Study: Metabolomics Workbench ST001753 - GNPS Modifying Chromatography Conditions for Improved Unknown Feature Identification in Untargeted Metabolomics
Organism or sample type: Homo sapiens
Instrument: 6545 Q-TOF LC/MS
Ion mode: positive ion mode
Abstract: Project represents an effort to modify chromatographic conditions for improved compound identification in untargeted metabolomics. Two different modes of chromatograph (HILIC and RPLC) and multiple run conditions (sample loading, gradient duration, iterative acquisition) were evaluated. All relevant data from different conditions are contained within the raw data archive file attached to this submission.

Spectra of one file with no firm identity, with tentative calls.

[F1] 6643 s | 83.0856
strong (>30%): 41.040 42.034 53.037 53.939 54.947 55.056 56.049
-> No annotation.

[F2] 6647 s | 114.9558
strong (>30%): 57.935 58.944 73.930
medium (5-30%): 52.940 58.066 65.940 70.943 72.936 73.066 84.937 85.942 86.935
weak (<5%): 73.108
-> Reads as inorganic or metal-containing ion.

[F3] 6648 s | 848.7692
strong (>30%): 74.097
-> Tentative composition C53H102NO6+.

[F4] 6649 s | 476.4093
strong (>30%): 167.070 [C9H11O3+] 431.351 [C28H47O3+]
medium (5-30%): 46.066 [C2H8N+] 57.071 [C4H9+] 59.049 [C3H7O+] 71.085 [C5H11+] 81.070 [C6H9+] 85.065 [C5H9O+] 111.116 [C8H15+] 158.964 179.066 193.084 207.098 220.220 221.115 [C13H17O3+] 221.228 236.131 249.143 263.159 403.245 432.356
weak (<5%): 456.085
-> Tentative composition C30H54NO3+.
Structure candidates for C30H50O3 [M+NH4]+, most likely first: CC(=O)Oc1cc2c(c(C)c1C)OC(C)(CCCC(C)CCCC(C)CCCC(C)C)CC2 0.09; COc1c(C)c(C)c2c(c1C=O)CCC(C)(CCCC(C)CCCC(C)CCCC(C)C)O2 0.04; none of these 0.87

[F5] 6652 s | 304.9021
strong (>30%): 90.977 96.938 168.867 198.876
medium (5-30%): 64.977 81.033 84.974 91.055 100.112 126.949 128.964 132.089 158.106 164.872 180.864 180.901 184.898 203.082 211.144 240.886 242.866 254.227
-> Precursor loses CH2O2 + H2O to 240.886. Small ions: 100.112 C6H14N+, 91.055 C7H7+.

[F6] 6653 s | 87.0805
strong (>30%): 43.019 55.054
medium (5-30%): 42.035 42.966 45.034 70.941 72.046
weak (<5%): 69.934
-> Precursor loses CH4O to 55.054, C3H6 to 45.034. Small ions: 55.054 C4H7+, 45.034 C2H5O+, 42.035 C2H4N+.

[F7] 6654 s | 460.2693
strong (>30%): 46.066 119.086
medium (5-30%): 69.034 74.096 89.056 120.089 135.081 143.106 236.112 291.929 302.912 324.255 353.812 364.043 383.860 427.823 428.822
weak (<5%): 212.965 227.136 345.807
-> Small ions: 135.081 C9H11O+, 119.086 C9H11+, 74.096 C4H12N+, 46.066 C2H8N+. Formula candidates: C26H38NO6+ (score 0.37, explains 53%).

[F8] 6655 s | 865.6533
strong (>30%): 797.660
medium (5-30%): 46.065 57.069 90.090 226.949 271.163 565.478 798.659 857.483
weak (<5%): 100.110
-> Small ions: 90.090 C4H12NO+, 57.069 C4H9+, 46.065 C2H8N+.

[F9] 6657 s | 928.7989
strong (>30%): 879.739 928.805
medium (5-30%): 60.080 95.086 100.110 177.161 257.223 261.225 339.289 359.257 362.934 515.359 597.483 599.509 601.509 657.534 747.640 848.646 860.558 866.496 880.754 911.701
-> Small ions: 95.086 C7H11+, 60.080 C3H10N+.

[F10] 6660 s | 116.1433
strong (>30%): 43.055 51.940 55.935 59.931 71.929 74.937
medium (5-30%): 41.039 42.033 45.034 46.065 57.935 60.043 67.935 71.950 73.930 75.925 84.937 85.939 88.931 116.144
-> Ion C7H18N+, likely [M+H]+ of C7H17N; structure open. Some main peaks are unassigned, so the spectrum may be mixed.

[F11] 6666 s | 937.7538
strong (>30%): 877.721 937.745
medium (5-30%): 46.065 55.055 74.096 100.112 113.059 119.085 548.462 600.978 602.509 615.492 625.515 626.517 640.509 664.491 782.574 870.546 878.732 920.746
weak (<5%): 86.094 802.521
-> Small ions: 100.112 C6H14N+, 74.096 C4H12N+, 55.055 C4H7+, 46.065 C2H8N+.

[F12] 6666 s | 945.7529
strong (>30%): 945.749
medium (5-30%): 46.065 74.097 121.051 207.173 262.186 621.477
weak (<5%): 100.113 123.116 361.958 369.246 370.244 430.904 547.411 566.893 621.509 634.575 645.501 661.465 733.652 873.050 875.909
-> Small ions: 123.116 C9H15+, 74.097 C4H12N+, 46.065 C2H8N+.

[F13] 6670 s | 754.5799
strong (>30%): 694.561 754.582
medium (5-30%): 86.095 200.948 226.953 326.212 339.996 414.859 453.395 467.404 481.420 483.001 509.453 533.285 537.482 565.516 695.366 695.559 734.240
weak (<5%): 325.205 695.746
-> Precursor loses C2H4O2 to 694.561. Small ions: 86.095 C5H12N+.

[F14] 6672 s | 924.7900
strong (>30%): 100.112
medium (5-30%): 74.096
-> Small ions: 100.112 C6H14N+, 74.096 C4H12N+.

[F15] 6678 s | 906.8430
strong (>30%): 46.066
medium (5-30%): 90.976 121.102 430.908 442.868 555.137 577.495 627.512 651.490 653.505 744.480 780.571
weak (<5%): 448.412 [C29H54NO2+] 891.895
-> Tentative composition C57H112NO6+.

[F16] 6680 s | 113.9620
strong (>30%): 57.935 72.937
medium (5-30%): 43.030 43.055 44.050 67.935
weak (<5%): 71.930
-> Reads as inorganic or metal-containing ion.

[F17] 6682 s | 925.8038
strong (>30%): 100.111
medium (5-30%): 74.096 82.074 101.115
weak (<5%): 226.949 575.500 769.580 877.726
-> Small ions: 100.111 C6H14N+, 74.096 C4H12N+.

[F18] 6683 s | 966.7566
strong (>30%): 109.099 193.159 [C13H21O+] 621.486 [C41H65O4+] 647.499 [C43H67O4+] 898.695 [C58H92NO6+] 966.751 [precursor]
medium (5-30%): 46.066 67.055 [C5H7+] 83.086 [C6H11+] 91.054 [C7H7+] 119.083 177.125 187.149 [C14H19+] 285.216 294.226 [C14H32NO5+] 311.230 666.502 669.487 [C45H65O4+] 745.234 787.637 [C56H83O2+] 863.453 950.700
-> Tentative composition C63H100NO6+. Likely class: Glycerolipids.

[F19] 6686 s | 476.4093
strong (>30%): 167.070 [C9H11O3+] 431.349 [C28H47O3+]
medium (5-30%): 46.065 57.068 [C4H9+] 71.087 [C5H11+] 79.054 [C6H7+] 81.072 97.097 117.071 136.003 151.074 [C9H11O2+] 191.104 195.100 [C11H15O3+] 203.103 207.097 207.135 219.131 231.928 242.843 385.813 413.334 432.348 [C27H46NO3+]
-> Tentative composition C30H54NO3+.

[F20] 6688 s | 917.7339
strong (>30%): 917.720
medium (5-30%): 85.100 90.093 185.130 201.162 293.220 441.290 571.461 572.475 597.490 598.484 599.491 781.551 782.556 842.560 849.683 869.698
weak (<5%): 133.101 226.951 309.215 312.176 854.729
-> Small ions: 133.101 C10H13+, 85.100 C6H13+.

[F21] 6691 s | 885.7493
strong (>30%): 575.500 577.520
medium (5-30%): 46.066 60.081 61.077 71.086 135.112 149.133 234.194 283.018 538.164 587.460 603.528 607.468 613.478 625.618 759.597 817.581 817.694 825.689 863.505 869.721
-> Small ions: 149.133 C11H17+, 71.086 C5H11+, 61.077 C2H9N2+, 60.081 C3H10N+, 46.066 C2H8N+.

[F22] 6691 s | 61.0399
strong (>30%): 44.013 [CH2NO+] 44.050
medium (5-30%): 45.053
-> Tentative composition CH5N2O+.
Structure candidates for CH4N2O [M+H]+, most likely first: Urea, NC(N)=O 0.45; none of these 0.55
